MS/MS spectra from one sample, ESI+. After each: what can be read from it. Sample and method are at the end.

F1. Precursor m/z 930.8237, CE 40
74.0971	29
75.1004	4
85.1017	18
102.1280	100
Small ions: 102.1280 C6H16N+, 85.1017 C6H13+, 74.0971 C4H12N+. The spectrum may be mixed. Eluted at 15.8 min.

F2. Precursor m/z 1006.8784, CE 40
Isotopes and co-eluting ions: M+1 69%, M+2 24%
74.0970	2
85.1017	21	C6H13+
88.1125	4
102.1280	100
Tentative composition C65H116NO6+. Estimated probability 0.79. Eluted at 15.8 min.

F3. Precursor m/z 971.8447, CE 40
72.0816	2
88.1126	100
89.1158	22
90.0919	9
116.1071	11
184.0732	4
Small ions: 90.0919 C4H12NO+, 88.1126 C5H14N+. The spectrum may be mixed. Eluted at 15.9 min.

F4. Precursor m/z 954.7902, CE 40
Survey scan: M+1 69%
67.0550	8	C5H7+
71.0862	18	C5H11+
74.0971	100	C4H12N+
79.0548	8	C6H7+
81.0705	6	C6H9+
85.1017	13	C6H13+
91.0546	13	C7H7+
93.0703	6	C7H9+
95.0859	5	C7H11+
105.0702	6	C8H9+
119.0856	4	C9H11+
131.0855	6	C10H11+
609.5234	33	C36H74KO4+
697.5186	9	C42H74KO5+
Tentative composition C58H109KNO6+. Another ion of the same compound would help confirm this. Estimated probability 0.76. Eluted at 15.8 min.

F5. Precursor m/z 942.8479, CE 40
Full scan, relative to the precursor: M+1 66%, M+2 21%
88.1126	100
Tentative composition C60H112NO6+. Estimated probability 0.83. Eluted at 15.8 min.

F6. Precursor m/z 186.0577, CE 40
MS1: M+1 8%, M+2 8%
84.9601	1
93.0577	13	C6H7N+•
106.0653	33	C7H8N+ loss of CH4O2S
115.9542	1
168.0472	9
186.0577	100	precursor
Tentative composition C8H12NO2S+. Estimated probability 0.62. Eluted at 15.9 min.

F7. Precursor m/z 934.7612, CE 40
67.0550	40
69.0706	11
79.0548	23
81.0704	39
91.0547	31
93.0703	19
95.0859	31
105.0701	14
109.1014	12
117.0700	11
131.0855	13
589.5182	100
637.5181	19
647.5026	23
Small ions: 131.0855 C10H11+, 117.0700 C9H9+, 109.1014 C8H13+, 105.0701 C8H9+, 95.0859 C7H11+, 93.0703 C7H9+, 91.0547 C7H7+, 81.0704 C6H9+, 79.0548 C6H7+, 69.0706 C5H9+, 67.0550 C5H7+. Possible markers: 91.0547 (benzyl or tropylium). The spectrum may be mixed. Eluted at 15.8 min.

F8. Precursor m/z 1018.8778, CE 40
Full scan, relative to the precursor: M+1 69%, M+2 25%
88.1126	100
Tentative composition C66H116NO6+. This scan alone may not settle the call. Estimated probability 0.82. Eluted at 15.9 min.

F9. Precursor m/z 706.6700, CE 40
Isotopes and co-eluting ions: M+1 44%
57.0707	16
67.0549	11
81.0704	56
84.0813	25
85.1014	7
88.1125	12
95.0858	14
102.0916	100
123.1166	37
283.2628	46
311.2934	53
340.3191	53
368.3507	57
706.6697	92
Small ions: 123.1166 C9H15+, 95.0858 C7H11+, 88.1125 C5H14N+, 85.1014 C6H13+, 84.0813 C5H10N+, 81.0704 C6H9+, 67.0549 C5H7+, 57.0707 C4H9+. Possible markers: 84.0813 (lysine or pipecolate immonium). Eluted at 15.9 min.

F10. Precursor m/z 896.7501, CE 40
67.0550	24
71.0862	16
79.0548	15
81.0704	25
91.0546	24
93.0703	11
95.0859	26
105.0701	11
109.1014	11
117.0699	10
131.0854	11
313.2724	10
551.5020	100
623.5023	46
Small ions: 131.0854 C10H11+, 117.0699 C9H9+, 109.1014 C8H13+, 105.0701 C8H9+, 95.0859 C7H11+, 93.0703 C7H9+, 91.0546 C7H7+, 81.0704 C6H9+, 79.0548 C6H7+, 71.0862 C5H11+, 67.0550 C5H7+. Possible markers: 91.0546 (benzyl or tropylium). The spectrum may be mixed. Eluted at 15.9 min.

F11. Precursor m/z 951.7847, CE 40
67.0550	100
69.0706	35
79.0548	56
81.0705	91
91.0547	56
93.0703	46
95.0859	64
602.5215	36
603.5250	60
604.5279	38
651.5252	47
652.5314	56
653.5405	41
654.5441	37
Small ions: 95.0859 C7H11+, 93.0703 C7H9+, 91.0547 C7H7+, 81.0705 C6H9+, 79.0548 C6H7+, 69.0706 C5H9+, 67.0550 C5H7+. Possible markers: 91.0547 (benzyl or tropylium). The spectrum may be mixed. Eluted at 15.7 min.

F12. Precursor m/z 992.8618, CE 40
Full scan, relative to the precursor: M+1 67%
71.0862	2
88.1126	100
Tentative composition C64H114NO6+. This scan alone may not settle the call. Estimated probability 0.73. Eluted at 15.8 min.

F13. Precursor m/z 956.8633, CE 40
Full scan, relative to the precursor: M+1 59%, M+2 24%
74.0971	13
85.1017	17	C6H13+
102.1280	100
Tentative composition C61H114NO6+. Estimated probability 0.88. Eluted at 15.8 min.

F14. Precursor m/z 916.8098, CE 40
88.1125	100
Tentative composition C58H108NO6+. What was isolated is the M+2 isotope of that ion. Estimated probability 0.78. The spectrum may be mixed. Eluted at 15.8 min.

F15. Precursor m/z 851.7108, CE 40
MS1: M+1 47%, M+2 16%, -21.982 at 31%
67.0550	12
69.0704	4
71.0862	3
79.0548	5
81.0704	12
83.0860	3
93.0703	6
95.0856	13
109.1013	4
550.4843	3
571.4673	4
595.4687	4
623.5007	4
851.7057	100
Small ions: 109.1013 C8H13+, 95.0856 C7H11+, 93.0703 C7H9+, 83.0860 C6H11+, 81.0704 C6H9+, 79.0548 C6H7+, 71.0862 C5H11+, 69.0704 C5H9+, 67.0550 C5H7+. Eluted at 15.8 min.

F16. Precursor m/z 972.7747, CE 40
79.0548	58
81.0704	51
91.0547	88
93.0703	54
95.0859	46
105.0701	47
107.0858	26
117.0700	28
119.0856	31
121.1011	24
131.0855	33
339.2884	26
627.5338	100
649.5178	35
Small ions: 131.0855 C10H11+, 121.1011 C9H13+, 119.0856 C9H11+, 117.0700 C9H9+, 107.0858 C8H11+, 105.0701 C8H9+, 95.0859 C7H11+, 93.0703 C7H9+, 91.0547 C7H7+, 81.0704 C6H9+, 79.0548 C6H7+. Possible markers: 91.0547 (benzyl or tropylium). The spectrum may be mixed. Eluted at 15.8 min.

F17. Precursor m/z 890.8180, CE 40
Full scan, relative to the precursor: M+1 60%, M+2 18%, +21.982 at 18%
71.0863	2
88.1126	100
Tentative composition C56H108NO6+. Class: Glycerolipids. Estimated probability 0.86. Eluted at 15.8 min.

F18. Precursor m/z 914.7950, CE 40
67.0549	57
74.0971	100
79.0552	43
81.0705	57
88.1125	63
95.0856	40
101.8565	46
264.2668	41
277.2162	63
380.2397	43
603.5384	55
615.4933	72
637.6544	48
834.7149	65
Tentative composition C58H106NO6+. What was isolated is the M+2 isotope of that ion. Estimated probability 0.74. The spectrum may be mixed. Eluted at 15.8 min.

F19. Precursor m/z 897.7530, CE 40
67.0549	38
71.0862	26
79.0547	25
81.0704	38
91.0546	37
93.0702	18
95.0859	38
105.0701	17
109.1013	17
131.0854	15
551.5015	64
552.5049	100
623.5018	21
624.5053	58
Small ions: 131.0854 C10H11+, 109.1013 C8H13+, 105.0701 C8H9+, 95.0859 C7H11+, 93.0702 C7H9+, 91.0546 C7H7+, 81.0704 C6H9+, 79.0547 C6H7+, 71.0862 C5H11+, 67.0549 C5H7+. Possible markers: 91.0546 (benzyl or tropylium). The spectrum may be mixed. Eluted at 15.9 min.

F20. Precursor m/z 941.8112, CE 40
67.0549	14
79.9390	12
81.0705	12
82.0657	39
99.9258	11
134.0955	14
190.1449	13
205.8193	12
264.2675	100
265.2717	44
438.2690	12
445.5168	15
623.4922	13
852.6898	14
Small ions: 82.0657 C5H8N+, 81.0705 C6H9+, 67.0549 C5H7+. The spectrum may be mixed. Eluted at 15.9 min.

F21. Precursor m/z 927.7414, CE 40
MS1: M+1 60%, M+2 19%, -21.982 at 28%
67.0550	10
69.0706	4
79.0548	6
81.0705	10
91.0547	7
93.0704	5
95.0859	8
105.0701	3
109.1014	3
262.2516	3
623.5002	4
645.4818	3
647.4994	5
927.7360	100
Small ions: 109.1014 C8H13+, 105.0701 C8H9+, 95.0859 C7H11+, 93.0704 C7H9+, 91.0547 C7H7+, 81.0705 C6H9+, 79.0548 C6H7+, 69.0706 C5H9+, 67.0550 C5H7+. Possible markers: 91.0547 (benzyl or tropylium). Eluted at 15.8 min.

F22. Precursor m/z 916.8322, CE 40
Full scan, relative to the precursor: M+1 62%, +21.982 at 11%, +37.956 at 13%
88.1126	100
Tentative composition C58H110NO6+. Estimated probability 0.83. Eluted at 15.8 min.

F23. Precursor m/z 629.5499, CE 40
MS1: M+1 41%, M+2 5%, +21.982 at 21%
55.0551	29	C4H7+
67.0550	70	C5H7+
69.0706	33	C5H9+
79.0549	24	C6H7+
81.0705	78	C6H9+
83.0860	24	C6H11+
91.0546	10	C7H7+
93.0704	22	C7H9+
95.0859	53	C7H11+
97.1017	15	C7H13+
107.0859	16	C8H11+
109.1014	20	C8H13+
121.1012	12	C9H13+
629.5482	100	precursor
Tentative composition C41H73O4+. Estimated probability 0.74. Eluted at 15.8 min.

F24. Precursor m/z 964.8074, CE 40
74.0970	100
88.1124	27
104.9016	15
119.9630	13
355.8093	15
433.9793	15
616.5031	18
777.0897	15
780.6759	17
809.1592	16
Small ions: 88.1124 C5H14N+, 74.0970 C4H12N+. The spectrum may be mixed. Eluted at 15.8 min.

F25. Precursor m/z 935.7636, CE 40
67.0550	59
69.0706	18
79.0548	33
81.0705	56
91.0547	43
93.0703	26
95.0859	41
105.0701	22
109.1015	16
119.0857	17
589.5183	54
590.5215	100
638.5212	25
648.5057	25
Small ions: 119.0857 C9H11+, 109.1015 C8H13+, 105.0701 C8H9+, 95.0859 C7H11+, 93.0703 C7H9+, 91.0547 C7H7+, 81.0705 C6H9+, 79.0548 C6H7+, 69.0706 C5H9+, 67.0550 C5H7+. Possible markers: 91.0547 (benzyl or tropylium). The spectrum may be mixed. Eluted at 15.8 min.

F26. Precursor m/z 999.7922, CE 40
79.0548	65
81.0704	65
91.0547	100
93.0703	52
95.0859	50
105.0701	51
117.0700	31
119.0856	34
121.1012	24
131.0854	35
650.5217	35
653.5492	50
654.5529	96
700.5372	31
Small ions: 131.0854 C10H11+, 121.1012 C9H13+, 119.0856 C9H11+, 117.0700 C9H9+, 105.0701 C8H9+, 95.0859 C7H11+, 93.0703 C7H9+, 91.0547 C7H7+, 81.0704 C6H9+, 79.0548 C6H7+. Possible markers: 91.0547 (benzyl or tropylium). The spectrum may be mixed. Eluted at 15.8 min.

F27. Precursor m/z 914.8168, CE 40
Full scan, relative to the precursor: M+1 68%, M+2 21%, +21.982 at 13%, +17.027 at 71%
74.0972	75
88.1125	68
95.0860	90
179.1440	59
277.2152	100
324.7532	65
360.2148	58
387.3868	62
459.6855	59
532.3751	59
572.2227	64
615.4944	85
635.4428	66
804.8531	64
Tentative composition C58H108NO6+. Eluted at 15.8 min.

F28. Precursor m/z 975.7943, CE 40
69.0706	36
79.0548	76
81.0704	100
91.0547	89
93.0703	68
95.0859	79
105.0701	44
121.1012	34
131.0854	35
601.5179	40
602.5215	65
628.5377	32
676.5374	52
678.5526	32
Small ions: 131.0854 C10H11+, 121.1012 C9H13+, 105.0701 C8H9+, 95.0859 C7H11+, 93.0703 C7H9+, 91.0547 C7H7+, 81.0704 C6H9+, 79.0548 C6H7+, 69.0706 C5H9+. Possible markers: 91.0547 (benzyl or tropylium). The spectrum may be mixed. Eluted at 15.8 min.

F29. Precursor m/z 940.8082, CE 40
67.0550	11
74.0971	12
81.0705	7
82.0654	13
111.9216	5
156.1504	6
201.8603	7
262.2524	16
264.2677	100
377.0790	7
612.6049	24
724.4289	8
Small ions: 82.0654 C5H8N+, 81.0705 C6H9+, 74.0971 C4H12N+, 67.0550 C5H7+. The spectrum may be mixed. Eluted at 15.9 min.

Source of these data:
Sample origin: Mus musculus
Acquired on: Thermo Q Exactive Plus Orbitrap
Study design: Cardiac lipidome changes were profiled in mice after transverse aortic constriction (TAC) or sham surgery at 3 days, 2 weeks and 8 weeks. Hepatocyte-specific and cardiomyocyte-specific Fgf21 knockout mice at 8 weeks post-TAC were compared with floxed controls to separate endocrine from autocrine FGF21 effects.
Sample metadata: method: positive ion mode, reversed phase C18; material: heart; treatment: transverse aortic constriction; genotype: Fgf21 floxed control (wild type); time: 3 days post-surgery
Study: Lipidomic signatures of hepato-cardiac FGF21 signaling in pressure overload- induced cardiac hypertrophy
